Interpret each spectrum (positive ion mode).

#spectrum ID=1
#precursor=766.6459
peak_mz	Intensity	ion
107.087	27
109.102	44	C8H13+
119.084	16
121.103	19
123.118	23	C9H15+
135.117	27	C10H15+
147.116	14	C11H15+
149.121	11	C10H15N+•
149.132	34	C11H17+
151.076	100	C9H11O2+
161.131	25
163.148	12	C12H19+
175.148	13	C13H19+
177.090	15	C11H13O2+
177.164	19	C13H21+
189.162	13
191.109	15
203.181	14
269.222	11
523.465	30
749.607	11
766.641	18	C53H84NO2+ (precursor)
//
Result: Ion formula probably C53H84NO2+. This ion alone may not settle the call. (p = 0.50). tR 473 s. CE 20.

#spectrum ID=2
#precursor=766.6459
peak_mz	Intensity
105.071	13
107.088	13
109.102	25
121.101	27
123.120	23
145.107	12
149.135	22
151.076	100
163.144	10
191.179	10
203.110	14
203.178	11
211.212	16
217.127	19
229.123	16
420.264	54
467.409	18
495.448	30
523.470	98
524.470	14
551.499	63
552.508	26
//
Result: Low-mass fragments fit 145.107 C5H13N4O+, 121.101 C9H13+, 109.102 C8H13+. tR 475 s. CE 20.

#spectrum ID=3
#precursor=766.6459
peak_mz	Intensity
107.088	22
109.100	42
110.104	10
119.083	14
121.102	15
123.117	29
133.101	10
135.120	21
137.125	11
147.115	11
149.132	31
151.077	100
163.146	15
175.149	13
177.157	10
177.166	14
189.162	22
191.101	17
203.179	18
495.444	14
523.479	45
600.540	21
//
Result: Ion formula probably C53H84NO2+. This ion alone may not settle the call. Some main peaks are unassigned, so the spectrum may be mixed. tR 473 s. CE 20.

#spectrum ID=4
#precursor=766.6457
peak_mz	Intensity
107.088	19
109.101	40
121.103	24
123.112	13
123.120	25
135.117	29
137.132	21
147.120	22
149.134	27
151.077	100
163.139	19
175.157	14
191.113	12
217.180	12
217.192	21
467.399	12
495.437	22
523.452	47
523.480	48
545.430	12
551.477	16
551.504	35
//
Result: Low-mass fragments fit 135.117 C10H15+, 109.101 C8H13+. tR 474 s. CE 20.

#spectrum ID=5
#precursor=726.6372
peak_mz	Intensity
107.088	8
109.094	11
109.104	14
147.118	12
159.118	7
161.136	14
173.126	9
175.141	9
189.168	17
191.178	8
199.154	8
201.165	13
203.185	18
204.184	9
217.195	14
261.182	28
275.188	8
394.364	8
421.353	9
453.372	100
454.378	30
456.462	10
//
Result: C47H84NO4+; most likely C47H80O4 as [M+NH4]+. No structure assigned. tR 475 s. CE 20.

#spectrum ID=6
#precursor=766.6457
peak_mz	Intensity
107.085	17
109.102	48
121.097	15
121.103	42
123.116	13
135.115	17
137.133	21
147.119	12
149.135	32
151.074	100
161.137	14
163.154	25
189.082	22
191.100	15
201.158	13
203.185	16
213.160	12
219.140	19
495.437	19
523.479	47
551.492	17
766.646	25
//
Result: Ion formula probably C53H84NO2+. This ion alone may not settle the call. Some main peaks are unassigned, so the spectrum may be mixed. tR 474 s. CE 20.

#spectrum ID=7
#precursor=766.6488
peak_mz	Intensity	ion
107.086	20	C8H11+
109.100	42	C8H13+
119.085	13	C9H11+
121.100	27
123.116	35	C9H15+
135.118	29	C10H15+
137.136	9
147.121	13
149.131	34
151.076	100	C9H11O2+
161.132	16	C12H17+
163.149	28	C12H19+
165.092	15
175.149	13	C13H19+
177.090	10	C11H13O2+
177.164	19	C13H21+
189.159	12
191.112	10
218.198	11
229.124	10	C15H17O2+
749.635	9
766.647	21	C53H84NO2+ (precursor)
//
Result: C53H84NO2+; most likely C53H80O2 as [M+NH4]+. No structure assigned. (p = 0.84). tR 471 s. CE 20.
Chance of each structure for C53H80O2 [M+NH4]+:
- Plastoquinone, CC(C)=CCCC(C)=CCCC(C)=CCCC(C)=CCCC(C)=CCCC(C)=CCCC(C)=CCCC(C)=CCCC(C)=CCC1=CC(=O)C(C)=C(C)C1=O 0.46
- CC(C)=CCCC(C)=CCCC(C)=CCCC(C)=CCCC(C)=CCCC=C(C)CCC(C)=CCCC(C)=CCCC(C)=CCC1=CC(=O)C(C)=C(C)C1=O 0.04
- other 0.50

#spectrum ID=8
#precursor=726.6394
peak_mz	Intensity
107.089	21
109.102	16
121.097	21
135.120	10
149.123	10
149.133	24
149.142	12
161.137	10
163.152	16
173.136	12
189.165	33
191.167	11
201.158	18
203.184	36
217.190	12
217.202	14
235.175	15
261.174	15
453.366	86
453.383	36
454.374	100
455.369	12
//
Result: Ion formula probably C47H84NO4+. This scan alone may not settle the call. Some main peaks are unassigned, so the spectrum may be mixed. tR 472 s. CE 20.

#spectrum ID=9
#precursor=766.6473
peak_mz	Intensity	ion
107.086	21	C8H11+
109.102	28	C8H13+
121.103	13
123.118	18	C9H15+
135.120	19
137.133	14	C10H17+
145.101	16	C11H13+
149.123	40
149.134	13
151.076	100	C9H11O2+
152.067	22
163.140	11
163.153	7
165.159	15
177.165	15	C13H21+
187.145	8
189.166	10
191.107	10	C12H15O2+
191.187	11
260.104	12
523.473	12	C36H61NO+•
750.608	17
//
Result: Ion formula probably C53H84NO2+. This ion alone may not settle the call. (p = 0.54). tR 469 s. CE 20.

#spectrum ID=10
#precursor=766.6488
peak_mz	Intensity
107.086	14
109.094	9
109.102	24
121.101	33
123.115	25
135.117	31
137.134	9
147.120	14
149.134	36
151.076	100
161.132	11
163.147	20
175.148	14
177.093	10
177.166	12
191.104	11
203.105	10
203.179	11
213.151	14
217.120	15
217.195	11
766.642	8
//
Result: Low-mass fragments fit 161.132 C12H17+, 135.117 C10H15+, 107.086 C8H11+. tR 471 s. CE 20.

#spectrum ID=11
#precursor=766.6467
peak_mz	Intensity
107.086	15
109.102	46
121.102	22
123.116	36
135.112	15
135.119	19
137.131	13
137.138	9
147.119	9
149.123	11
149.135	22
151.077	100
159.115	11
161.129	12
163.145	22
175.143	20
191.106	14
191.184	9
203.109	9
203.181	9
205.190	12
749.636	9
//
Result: Low-mass fragments fit 135.112 C5H15N2O2+, 123.116 C9H15+, 121.102 C9H13+, 109.102 C8H13+, 107.086 C8H11+. tR 470 s. CE 20.

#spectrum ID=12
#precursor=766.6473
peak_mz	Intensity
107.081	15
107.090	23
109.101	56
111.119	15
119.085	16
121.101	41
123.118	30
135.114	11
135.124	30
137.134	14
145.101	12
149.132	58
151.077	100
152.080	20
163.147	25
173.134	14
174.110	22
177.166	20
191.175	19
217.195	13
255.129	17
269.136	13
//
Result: Ion formula probably C53H84NO2+. This ion alone may not settle the call. tR 469 s. CE 20.

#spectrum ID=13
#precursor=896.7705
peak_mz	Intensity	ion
109.104	8
133.102	10	C10H13+
135.114	14
147.115	9
261.218	25
262.227	24
339.303	8	C25H39+
595.466	14
597.475	66	C38H63NO4+•
597.497	38
598.479	16
598.499	31	C39H66O4+•
599.500	100	C39H67O4+
600.511	31	C39H68O4+•
601.481	11	C38H65O5+
601.517	62	C39H69O4+
601.752	11
602.505	19
602.524	35	C39H70O4+•
879.743	23	C57H99O6+ (NH3 lost)
880.756	10
896.767	72	C57H102NO6+ (precursor)
//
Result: Ion formula C57H102NO6+; adduct and structure open. This scan alone may not settle the call. (p = 0.97). tR 484 s. CE 20.

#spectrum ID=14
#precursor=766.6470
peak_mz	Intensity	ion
107.086	13	C8H11+
109.101	40	C8H13+
121.103	22
123.117	27	C9H15+
133.103	14
135.117	24	C10H15+
137.133	18	C10H17+
147.116	16	C11H15+
149.132	33	C11H17+
151.076	100	C9H11O2+
152.081	10
161.132	11	C12H17+
163.148	15	C12H19+
177.161	17
189.090	12	C12H13O2+
189.163	21	C14H21+
191.107	14	C12H15O2+
203.110	9
203.184	10
217.124	11	C14H17O2+
243.138	11	C16H19O2+
259.160	16
//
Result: C53H84NO2+; most likely C53H80O2 as [M+NH4]+. No structure assigned. (p = 0.84). tR 472 s. CE 20.
Chance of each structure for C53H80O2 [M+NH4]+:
- Plastoquinone, CC(C)=CCCC(C)=CCCC(C)=CCCC(C)=CCCC(C)=CCCC(C)=CCCC(C)=CCCC(C)=CCCC(C)=CCC1=CC(=O)C(C)=C(C)C1=O 0.46
- CC(C)=CCCC(C)=CCCC(C)=CCCC(C)=CCCC(C)=CCCC=C(C)CCC(C)=CCCC(C)=CCCC(C)=CCC1=CC(=O)C(C)=C(C)C1=O 0.04
- other 0.50

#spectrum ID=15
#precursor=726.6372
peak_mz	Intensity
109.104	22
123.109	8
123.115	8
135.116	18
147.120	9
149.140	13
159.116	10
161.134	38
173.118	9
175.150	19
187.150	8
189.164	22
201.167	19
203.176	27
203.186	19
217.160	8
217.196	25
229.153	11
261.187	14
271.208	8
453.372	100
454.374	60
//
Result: Ion formula probably C47H84NO4+. Some main peaks are unassigned, so the spectrum may be mixed. tR 474 s. CE 20.

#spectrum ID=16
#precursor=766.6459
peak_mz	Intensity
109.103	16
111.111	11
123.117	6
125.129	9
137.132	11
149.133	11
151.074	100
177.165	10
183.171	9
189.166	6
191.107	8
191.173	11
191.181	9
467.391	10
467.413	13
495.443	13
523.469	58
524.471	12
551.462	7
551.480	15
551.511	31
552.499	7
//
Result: Low-mass fragments fit 149.133 C11H17+, 137.132 C10H17+, 123.117 C9H15+. tR 476 s. CE 20.

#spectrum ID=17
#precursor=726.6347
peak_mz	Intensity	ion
107.081	6
109.101	8	C8H13+
121.093	23
123.116	4	C9H15+
135.122	6
147.117	11	C11H15+
161.128	7
163.147	10
175.148	8	C13H19+
177.167	8
185.139	6
189.161	7
191.180	11	C14H23+
201.170	7
203.180	16	C15H23+
204.187	18	C15H24+•
205.161	5
217.201	9
261.184	9	C17H25O2+
285.259	6	C21H33+
453.371	100	C31H49O2+
454.375	19
//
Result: Ion formula probably C47H84NO4+. (p = 0.55). tR 473 s. CE 20.
Chance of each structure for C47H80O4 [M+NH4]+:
- CCCCCCCCCCCCCCCC(=O)OC1CCC2(C)C(CCC3(C)C2CC=C2C4CC(C)(C)CCC4(C(=O)OC)CCC23C)C1(C)C 0.10
- other 0.90

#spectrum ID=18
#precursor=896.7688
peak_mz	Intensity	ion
135.121	10
261.232	7
317.240	9
337.280	8
339.265	9
595.453	13
595.488	11
596.460	10
597.496	81
598.456	9
598.497	19
599.500	90	C39H67O4+
600.507	27
601.514	100
602.491	16	C38H66O5+•
602.518	64	C38H68NO4+
603.524	7
761.615	12
862.726	7	C56H96NO5+ (CH6O lost)
879.742	16	C57H99O6+ (NH3 lost)
880.730	19
896.770	33	C57H102NO6+ (precursor)
//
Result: Ion formula C57H102NO6+; adduct and structure open. Likely class: Glycerolipids. This scan alone may not settle the call. (p = 0.96). tR 484 s. CE 20.

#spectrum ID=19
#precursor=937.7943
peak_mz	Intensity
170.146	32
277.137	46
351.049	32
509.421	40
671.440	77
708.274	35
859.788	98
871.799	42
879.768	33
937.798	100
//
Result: Ion formula C59H105N2O6+; adduct and structure open. This ion alone may not settle the call. tR 481 s. CE 20.

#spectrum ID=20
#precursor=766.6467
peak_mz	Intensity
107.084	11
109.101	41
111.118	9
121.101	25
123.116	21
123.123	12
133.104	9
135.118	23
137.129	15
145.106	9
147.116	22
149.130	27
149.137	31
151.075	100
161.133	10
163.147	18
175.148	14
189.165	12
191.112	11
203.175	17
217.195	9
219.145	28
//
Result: Low-mass fragments fit 161.133 C12H17+, 135.118 C10H15+, 121.101 C9H13+, 111.118 C8H15+, 109.101 C8H13+. tR 470 s. CE 20.

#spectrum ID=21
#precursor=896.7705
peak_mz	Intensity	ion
121.099	12
123.117	12	C9H15+
149.131	19
175.146	8
243.211	10	C18H27+
261.222	11	C18H29O+
317.252	12
339.286	9
340.281	21
597.486	61	C39H65O4+
598.493	30	C39H66O4+•
599.499	100
599.522	35	C36H71O6+
600.508	46	C39H68O4+•
601.516	95	C39H69O4+
602.498	9
602.532	46	C35H72NO6+
603.531	17	C39H71O4+
879.726	10
879.763	23	C57H101NO5+•
880.762	30
896.773	49	C57H102NO6+ (precursor)
//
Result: Ion formula C57H102NO6+; adduct and structure open. (p = 0.95). tR 484 s. CE 20.

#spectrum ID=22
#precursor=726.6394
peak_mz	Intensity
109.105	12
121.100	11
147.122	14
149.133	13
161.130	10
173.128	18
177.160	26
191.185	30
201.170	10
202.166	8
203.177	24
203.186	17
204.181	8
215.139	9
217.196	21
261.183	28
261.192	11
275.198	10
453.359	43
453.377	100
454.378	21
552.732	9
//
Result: Ion formula probably C47H84NO4+. This scan alone may not settle the call. tR 472 s. CE 20.

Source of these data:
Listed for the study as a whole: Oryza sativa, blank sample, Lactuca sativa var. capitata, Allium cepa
Acquired on: Waters Xevo G2 Q-Tof
Sample: tissue: pericarp; organism: Ananas comosus
Dataset: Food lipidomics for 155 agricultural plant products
